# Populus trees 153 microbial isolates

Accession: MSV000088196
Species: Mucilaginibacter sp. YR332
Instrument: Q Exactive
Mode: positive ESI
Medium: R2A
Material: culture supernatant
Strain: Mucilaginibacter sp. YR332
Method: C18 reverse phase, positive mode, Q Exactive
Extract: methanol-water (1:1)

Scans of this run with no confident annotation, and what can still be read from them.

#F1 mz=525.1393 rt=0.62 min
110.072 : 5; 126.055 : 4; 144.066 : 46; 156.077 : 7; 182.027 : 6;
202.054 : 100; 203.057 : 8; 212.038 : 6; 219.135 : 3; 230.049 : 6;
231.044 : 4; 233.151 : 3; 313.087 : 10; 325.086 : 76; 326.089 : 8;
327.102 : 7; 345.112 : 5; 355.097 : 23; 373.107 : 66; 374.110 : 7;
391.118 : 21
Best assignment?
Fragments with one fitting formula: 156.077 C6H10N3O2+, 144.066 C6H10NO3+.

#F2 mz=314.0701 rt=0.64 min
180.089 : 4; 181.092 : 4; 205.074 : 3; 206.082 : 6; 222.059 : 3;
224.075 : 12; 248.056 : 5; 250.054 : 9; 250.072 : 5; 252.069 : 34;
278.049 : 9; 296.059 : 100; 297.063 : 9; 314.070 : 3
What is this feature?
Candidate ion formulas, none certain: C13H16NO6S+ (score 0.76, explains 82%). If right, neutral C13H15NO6S, [M+H]+. Assuming C13H16NO6S+: fragment formulas: 296.059 C13H14NO5S+, 278.049 C13H12NO4S+, 252.069 C12H14NO3S+, 250.072 C12H12NO5+, 250.054 C12H12NO3S+, 248.056 C12H10NO5+, 224.075 C11H14NO2S+, 206.082 C11H12NO3+. Mass differences fit H2O to 296.059.

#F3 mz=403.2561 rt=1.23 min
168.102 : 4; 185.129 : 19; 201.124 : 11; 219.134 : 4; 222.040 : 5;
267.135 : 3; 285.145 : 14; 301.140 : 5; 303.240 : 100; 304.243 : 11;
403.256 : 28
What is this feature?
Ion C18H35N4O6+, likely [M+H]+ of C18H34N4O6; structure open.
Peak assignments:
m/z 168.102 C9H14NO2+
m/z 185.129 C9H17N2O2+
m/z 201.124 C9H17N2O3+
m/z 219.134 C9H19N2O4+
m/z 285.145 C13H21N2O5+
m/z 301.140 C13H21N2O6+
m/z 303.240 C14H31N4O3+
m/z 403.256 C18H35N4O6+ (precursor)
Possible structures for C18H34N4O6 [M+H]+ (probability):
0.05 NCCCCCNC(=O)CCC(=O)NCCCCCN(O)C(=O)CCC(=O)O (in silico)
0.04 NCCCCCN(O)C(=O)CCC(=O)NCCCCCN(O)C(=O)CCC=O
0.04 NCCCCCNC(=O)CCC(=O)N(O)CCCCCNC(=O)CCC(=O)O (in silico)
0.87 not listed

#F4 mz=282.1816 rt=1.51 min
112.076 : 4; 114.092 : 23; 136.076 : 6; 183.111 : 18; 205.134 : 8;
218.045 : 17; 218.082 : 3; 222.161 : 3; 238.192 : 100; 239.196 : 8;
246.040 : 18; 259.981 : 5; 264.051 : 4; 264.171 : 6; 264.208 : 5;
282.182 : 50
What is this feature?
Ion formula probably C14H24N3O3+.
Peak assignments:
m/z 112.076 C6H10NO+
m/z 114.092 C6H12NO+
m/z 136.076 C8H10NO+
m/z 205.134 C12H17N2O+ (C2H7NO2 lost)
m/z 238.192 C13H24N3O+ (CO2 lost)
m/z 264.171 C14H22N3O2+ (H2O lost)
m/z 282.182 C14H24N3O3+ (precursor)

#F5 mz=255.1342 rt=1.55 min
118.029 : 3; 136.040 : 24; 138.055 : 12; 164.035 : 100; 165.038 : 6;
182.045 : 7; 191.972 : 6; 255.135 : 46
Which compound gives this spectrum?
Ion formula probably C12H19N2O4+. Some main peaks are unassigned, so the spectrum may be mixed.

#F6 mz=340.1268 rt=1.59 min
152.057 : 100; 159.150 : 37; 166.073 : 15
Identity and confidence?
Fragments with one fitting formula: 166.073 C6H8N5O+, 159.150 C8H19N2O+.

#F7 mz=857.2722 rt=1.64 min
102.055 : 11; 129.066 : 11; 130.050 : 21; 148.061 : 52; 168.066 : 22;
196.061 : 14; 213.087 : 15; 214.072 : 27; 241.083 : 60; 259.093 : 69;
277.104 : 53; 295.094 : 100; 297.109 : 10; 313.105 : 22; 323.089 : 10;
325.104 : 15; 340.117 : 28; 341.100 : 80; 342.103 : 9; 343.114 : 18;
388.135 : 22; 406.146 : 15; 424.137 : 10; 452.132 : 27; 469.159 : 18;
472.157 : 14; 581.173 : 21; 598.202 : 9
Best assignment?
Fragments with one fitting formula: 168.066 C8H10NO3+, 148.061 C5H10NO4+, 130.050 C5H8NO3+, 129.066 C5H9N2O2+, 102.055 C4H8NO2+.

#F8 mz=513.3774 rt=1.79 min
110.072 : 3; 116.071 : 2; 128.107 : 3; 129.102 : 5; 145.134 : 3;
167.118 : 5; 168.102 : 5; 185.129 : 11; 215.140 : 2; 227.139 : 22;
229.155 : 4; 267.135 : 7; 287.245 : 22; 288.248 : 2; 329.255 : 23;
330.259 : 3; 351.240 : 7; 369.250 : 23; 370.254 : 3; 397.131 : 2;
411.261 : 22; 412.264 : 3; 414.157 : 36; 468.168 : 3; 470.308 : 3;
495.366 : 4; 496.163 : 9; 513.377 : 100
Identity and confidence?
Composition C25H49N6O5+; not identified further. Likely class: Carboxylic acids and derivatives.
Peak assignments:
m/z 110.072 C5H8N3+
m/z 116.071 C5H10NO2+
m/z 128.107 C7H14NO+
m/z 129.102 C6H13N2O+
m/z 145.134 C7H17N2O+
m/z 167.118 C9H15N2O+
m/z 168.102 C9H14NO2+
m/z 185.129 C9H17N2O2+
m/z 215.140 C10H19N2O3+
m/z 227.139 C11H19N2O3+
m/z 229.155 C11H21N2O3+
m/z 287.245 C14H31N4O2+
m/z 329.255 C16H33N4O3+
m/z 351.240 C18H31N4O3+
m/z 369.250 C18H33N4O4+
m/z 411.261 C20H35N4O5+
m/z 495.366 C25H47N6O4+ (H2O lost)
m/z 513.377 C25H49N6O5+ (precursor)

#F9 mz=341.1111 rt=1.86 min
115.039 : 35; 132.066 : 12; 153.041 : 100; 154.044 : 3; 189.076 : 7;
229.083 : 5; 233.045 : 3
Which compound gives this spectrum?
Fragments with one fitting formula: 132.066 C5H10NO3+, 115.039 C5H7O3+.

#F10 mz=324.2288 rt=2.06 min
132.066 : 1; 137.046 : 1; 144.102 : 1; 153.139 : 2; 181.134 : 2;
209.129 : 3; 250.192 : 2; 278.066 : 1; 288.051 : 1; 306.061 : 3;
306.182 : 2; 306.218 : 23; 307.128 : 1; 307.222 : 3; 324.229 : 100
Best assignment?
Candidate ion formulas, none certain: C17H30N3O3+ (score 0.74, explains 65%). If right, neutral C17H29N3O3, [M+H]+. Assuming C17H30N3O3+: assigned ions: 306.218 C17H28N3O2+, 250.192 C14H24N3O+, 209.129 C11H17N2O2+, 181.134 C10H17N2O+, 153.139 C9H17N2+, 144.102 C7H14NO2+, 132.066 C5H10NO3+. Mass differences fit H2O to 306.218.

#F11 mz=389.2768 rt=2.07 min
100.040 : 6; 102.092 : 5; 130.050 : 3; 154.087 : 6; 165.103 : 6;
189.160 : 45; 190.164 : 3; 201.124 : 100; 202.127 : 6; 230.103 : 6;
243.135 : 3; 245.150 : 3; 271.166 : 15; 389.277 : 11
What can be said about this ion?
Tentatively CCCC(=O)N(O)CCCCCNC(=O)CCC(=O)N(O)CCCCCN or a related isomer (C18H36N4O5, [M+H]+). Likely class: Fatty Acyls.
Peak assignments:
m/z 100.040 C4H6NO2+
m/z 102.092 C5H12NO+
m/z 154.087 C8H12NO2+
m/z 165.103 C9H13N2O+
m/z 189.160 C9H21N2O2+
m/z 201.124 C9H17N2O3+
m/z 230.103 C10H16NO5+
m/z 271.166 C13H23N2O4+
m/z 389.277 C18H37N4O5+ (precursor)
Possible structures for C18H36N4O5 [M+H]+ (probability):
0.32 CCCC(=O)N(O)CCCCCNC(=O)CCC(=O)N(O)CCCCCN
0.68 not listed

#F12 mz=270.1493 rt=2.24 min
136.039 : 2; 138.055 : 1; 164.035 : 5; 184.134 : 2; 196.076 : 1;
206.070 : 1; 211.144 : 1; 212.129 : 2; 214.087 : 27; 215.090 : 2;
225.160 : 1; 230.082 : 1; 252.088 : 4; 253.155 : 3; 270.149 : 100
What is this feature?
Ion C17H20NO2+, likely [M+H]+ of C17H19NO2; structure open.
Peak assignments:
m/z 136.039 C7H6NO2+
m/z 196.076 C13H10NO+ (C4H10O lost)
m/z 214.087 C13H12NO2+ (C4H8 lost)
m/z 270.149 C17H20NO2+ (precursor)

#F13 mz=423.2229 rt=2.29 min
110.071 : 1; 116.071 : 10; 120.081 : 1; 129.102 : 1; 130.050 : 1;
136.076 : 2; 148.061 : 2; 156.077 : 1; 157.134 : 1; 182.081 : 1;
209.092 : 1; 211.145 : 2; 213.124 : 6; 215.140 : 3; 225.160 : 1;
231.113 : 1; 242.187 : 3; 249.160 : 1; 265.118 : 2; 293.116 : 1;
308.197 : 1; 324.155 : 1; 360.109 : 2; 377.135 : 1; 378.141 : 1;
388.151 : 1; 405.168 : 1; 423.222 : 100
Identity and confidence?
[M+Na]+ of C18H32N4O6, probably Bisucaberin, O=C1CCC(=O)N(O)CCCCCNC(=O)CCC(=O)N(O)CCCCCN1. Likely class: Macrolactams. This ion alone may not settle the call.
Peak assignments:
m/z 110.071 C5H8N3+
m/z 116.071 C5H10NO2+
m/z 120.081 C8H10N+
m/z 129.102 C6H13N2O+
m/z 130.050 C5H8NO3+
m/z 136.076 C8H10NO+
m/z 148.061 C5H10NO4+
m/z 156.077 C6H10N3O2+
m/z 157.134 C8H17N2O+
m/z 182.081 C9H12NO3+
m/z 209.092 C10H13N2O3+
m/z 211.145 C11H19N2O2+
m/z 213.124 C10H17N2O3+
m/z 215.140 C10H19N2O3+
m/z 225.160 C12H21N2O2+
m/z 231.113 C13H15N2O2+
m/z 242.187 C12H24N3O2+
m/z 249.160 C14H21N2O2+
m/z 265.118 C13H17N2O4+
m/z 308.197 C16H26N3O3+
m/z 324.155 C15H22N3O5+ (C3H10NNaO lost)
m/z 423.222 C18H32N4NaO6+ (precursor)

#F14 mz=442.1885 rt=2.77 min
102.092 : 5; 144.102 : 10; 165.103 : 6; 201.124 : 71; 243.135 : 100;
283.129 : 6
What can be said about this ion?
Fragments with one fitting formula: 165.103 C9H13N2O+, 144.102 C7H14NO2+.

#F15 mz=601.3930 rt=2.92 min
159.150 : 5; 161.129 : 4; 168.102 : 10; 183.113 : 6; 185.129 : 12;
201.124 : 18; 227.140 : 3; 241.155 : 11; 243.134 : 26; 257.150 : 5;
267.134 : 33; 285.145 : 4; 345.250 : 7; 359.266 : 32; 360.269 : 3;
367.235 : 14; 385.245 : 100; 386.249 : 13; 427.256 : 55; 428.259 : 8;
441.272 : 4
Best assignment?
Ion C28H53N6O8+, likely [M+H]+ of C28H52N6O8; structure open.
Peak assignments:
m/z 159.150 C8H19N2O+
m/z 161.129 C7H17N2O2+
m/z 168.102 C9H14NO2+
m/z 183.113 C9H15N2O2+
m/z 185.129 C9H17N2O2+
m/z 201.124 C9H17N2O3+
m/z 241.155 C12H21N2O3+
m/z 243.134 C11H19N2O4+
m/z 257.150 C12H21N2O4+
m/z 345.250 C16H33N4O4+
m/z 359.266 C17H35N4O4+
m/z 367.235 C18H31N4O4+
m/z 385.245 C18H33N4O5+
m/z 427.256 C20H35N4O6+
Possible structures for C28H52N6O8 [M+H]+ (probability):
0.17 CCC(=O)NCCCCCN(O)C(=O)CCC(=O)NCCCCCN(O)C(=O)CCC(=O)NCCCCCNC(C)=O (in silico)
0.06 CC(=O)NCCCCCNC(=O)CCC(=O)N(O)CCCCCNC(=O)CCC(=O)NCCCCCNC(=O)CCO
0.77 not listed
